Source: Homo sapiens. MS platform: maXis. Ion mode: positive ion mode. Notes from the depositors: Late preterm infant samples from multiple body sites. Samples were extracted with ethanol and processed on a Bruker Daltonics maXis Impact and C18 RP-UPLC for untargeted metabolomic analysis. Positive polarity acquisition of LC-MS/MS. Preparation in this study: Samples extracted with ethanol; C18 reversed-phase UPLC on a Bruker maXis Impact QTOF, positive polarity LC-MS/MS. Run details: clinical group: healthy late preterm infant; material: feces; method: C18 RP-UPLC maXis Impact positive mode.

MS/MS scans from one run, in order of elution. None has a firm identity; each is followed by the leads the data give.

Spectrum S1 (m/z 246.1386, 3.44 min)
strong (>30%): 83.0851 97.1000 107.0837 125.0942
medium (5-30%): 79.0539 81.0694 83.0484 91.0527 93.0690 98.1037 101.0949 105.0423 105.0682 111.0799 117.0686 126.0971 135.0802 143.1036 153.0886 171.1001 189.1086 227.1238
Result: Unassigned.

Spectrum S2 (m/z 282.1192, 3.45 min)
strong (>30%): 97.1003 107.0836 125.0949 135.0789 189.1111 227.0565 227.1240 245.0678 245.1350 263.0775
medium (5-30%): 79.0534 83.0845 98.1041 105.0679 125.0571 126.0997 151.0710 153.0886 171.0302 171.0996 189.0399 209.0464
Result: Small ions: 97.1003 C7H13+, 83.0845 C6H11+.

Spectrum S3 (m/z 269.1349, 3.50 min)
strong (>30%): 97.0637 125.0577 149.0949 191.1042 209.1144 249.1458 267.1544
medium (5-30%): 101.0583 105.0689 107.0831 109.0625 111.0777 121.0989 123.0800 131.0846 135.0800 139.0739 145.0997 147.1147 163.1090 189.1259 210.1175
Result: Mass differences fit C2H4O2 to 209.1144, C6H10O5 to 107.0831.

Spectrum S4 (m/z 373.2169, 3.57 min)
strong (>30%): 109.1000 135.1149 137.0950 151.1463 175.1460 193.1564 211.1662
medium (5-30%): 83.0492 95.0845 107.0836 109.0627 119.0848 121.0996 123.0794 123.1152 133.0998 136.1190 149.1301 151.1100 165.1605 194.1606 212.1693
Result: Mass differences fit C6H10O5 to 211.1662.

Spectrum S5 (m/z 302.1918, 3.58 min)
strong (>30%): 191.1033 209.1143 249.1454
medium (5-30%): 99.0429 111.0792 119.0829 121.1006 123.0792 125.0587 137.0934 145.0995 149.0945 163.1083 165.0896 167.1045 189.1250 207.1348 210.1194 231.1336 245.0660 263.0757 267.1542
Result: Mass differences fit H2O + NH3 to 267.1542.

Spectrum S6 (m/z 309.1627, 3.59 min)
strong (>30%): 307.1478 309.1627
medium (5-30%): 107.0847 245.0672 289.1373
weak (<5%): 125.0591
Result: Ranked ion formulas (unconfirmed): C16H25N2O2S+ (score 0.43, explains 55%).

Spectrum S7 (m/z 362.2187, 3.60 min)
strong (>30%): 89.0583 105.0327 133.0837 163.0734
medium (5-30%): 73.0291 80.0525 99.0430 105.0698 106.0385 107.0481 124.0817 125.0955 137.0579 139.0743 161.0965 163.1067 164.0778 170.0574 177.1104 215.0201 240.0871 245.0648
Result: Best ion formula, uncertain: C17H32NO7+. This spectrum alone may not be enough to confirm it.

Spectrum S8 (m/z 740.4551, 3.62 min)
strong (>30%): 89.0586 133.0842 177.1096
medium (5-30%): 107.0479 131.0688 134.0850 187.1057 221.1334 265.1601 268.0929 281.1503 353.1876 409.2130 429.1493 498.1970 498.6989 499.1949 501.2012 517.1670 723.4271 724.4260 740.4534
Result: Mass differences fit NH3 to 723.4271. Small ions: 89.0586 C4H9O2+. Often a marker: 89.0586 (polyethylene glycol unit); isomers are possible.

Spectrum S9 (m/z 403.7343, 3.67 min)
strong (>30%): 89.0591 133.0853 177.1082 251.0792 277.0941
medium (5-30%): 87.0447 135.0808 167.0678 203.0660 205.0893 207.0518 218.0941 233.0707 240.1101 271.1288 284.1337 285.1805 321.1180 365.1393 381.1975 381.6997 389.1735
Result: Small ions: 89.0591 C4H9O2+, 87.0447 C4H7O2+. Often a marker: 89.0591 (polyethylene glycol unit); isomers are possible.

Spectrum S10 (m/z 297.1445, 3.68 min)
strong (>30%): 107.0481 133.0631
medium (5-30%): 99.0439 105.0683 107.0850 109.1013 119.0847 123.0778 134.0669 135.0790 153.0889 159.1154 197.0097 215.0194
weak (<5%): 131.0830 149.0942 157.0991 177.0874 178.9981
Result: Small ions: 109.1013 C8H13+, 107.0850 C8H11+.

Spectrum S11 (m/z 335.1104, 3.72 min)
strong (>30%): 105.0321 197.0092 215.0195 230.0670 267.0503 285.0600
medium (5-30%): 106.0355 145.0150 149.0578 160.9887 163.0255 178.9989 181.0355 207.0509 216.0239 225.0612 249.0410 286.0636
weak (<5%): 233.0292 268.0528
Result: Reads as metal adduct ion. Estimated probability 0.52.

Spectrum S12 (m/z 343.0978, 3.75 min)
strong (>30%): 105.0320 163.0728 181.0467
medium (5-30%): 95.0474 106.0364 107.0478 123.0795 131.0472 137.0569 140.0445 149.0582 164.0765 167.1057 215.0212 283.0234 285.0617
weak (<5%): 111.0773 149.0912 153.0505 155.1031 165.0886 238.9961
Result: Mass differences fit C6H10O5 to 181.0467. Small ions: 140.0445 C5H6N3O2+.

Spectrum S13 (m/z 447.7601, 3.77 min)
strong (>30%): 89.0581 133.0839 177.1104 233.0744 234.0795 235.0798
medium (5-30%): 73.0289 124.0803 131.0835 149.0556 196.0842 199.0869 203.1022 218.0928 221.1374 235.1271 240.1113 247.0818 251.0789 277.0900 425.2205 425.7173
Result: Small ions: 73.0289 C3H5O2+.

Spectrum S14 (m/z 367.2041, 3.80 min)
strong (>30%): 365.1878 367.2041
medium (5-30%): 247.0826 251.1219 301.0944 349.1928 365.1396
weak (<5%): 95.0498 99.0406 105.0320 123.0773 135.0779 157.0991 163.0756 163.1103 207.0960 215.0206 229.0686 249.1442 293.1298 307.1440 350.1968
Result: Mass differences fit H2O to 349.1928. Small ions: 95.0498 C6H7O+.

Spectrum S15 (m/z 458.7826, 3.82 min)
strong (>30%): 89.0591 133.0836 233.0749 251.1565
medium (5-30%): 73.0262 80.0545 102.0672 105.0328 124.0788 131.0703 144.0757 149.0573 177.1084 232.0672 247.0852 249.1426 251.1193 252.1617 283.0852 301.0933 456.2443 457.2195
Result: Small ions: 144.0757 C5H10N3O2+, 89.0591 C4H9O2+. Often a marker: 89.0591 (polyethylene glycol unit); isomers are possible.

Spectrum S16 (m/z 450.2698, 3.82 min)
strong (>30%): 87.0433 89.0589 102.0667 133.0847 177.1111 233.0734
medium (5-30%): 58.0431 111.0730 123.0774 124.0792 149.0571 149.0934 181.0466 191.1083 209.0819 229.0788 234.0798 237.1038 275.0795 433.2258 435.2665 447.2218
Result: Small ions: 89.0589 C4H9O2+, 87.0433 C4H7O2+. Often a marker: 89.0589 (polyethylene glycol unit); isomers are possible.

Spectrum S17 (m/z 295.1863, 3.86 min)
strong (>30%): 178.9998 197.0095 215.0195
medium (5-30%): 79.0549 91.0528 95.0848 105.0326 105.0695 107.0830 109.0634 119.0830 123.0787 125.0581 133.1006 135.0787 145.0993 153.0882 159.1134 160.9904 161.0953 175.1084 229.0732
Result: Small ions: 79.0549 C6H7+.

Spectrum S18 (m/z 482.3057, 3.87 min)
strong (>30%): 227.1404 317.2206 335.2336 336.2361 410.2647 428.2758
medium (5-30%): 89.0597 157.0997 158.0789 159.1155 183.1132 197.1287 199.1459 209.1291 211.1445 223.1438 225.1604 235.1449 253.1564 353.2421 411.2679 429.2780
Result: Mass differences fit 3 H2O to 428.2758. Small ions: 89.0597 C4H9O2+.

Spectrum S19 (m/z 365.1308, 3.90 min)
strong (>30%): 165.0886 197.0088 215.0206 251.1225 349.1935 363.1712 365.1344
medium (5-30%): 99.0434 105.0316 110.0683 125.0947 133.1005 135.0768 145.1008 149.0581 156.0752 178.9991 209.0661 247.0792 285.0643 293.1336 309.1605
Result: Small ions: 145.1008 C11H13+.

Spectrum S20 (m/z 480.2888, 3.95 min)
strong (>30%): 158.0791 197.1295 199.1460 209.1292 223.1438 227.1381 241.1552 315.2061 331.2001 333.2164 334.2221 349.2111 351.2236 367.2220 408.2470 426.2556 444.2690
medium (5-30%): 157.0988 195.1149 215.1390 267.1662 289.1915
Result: Mass differences fit 2 H2O to 444.2690, 3 H2O to 426.2556.

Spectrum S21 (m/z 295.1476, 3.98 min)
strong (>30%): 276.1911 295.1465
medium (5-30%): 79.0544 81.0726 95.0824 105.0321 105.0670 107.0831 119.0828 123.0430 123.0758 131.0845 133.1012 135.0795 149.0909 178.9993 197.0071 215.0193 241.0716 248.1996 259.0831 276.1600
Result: Mass differences fit C6H10O4 to 149.0909. Small ions: 149.0909 C5H13N2O3+, 133.1012 C10H13+, 79.0544 C6H7+.

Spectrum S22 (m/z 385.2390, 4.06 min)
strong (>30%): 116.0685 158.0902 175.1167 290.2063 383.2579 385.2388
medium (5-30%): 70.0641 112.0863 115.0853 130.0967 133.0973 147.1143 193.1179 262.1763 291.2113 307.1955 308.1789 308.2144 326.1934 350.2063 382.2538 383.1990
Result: Small ions: 130.0967 C5H12N3O+, 115.0853 C5H11N2O+, 70.0641 C4H8N+.
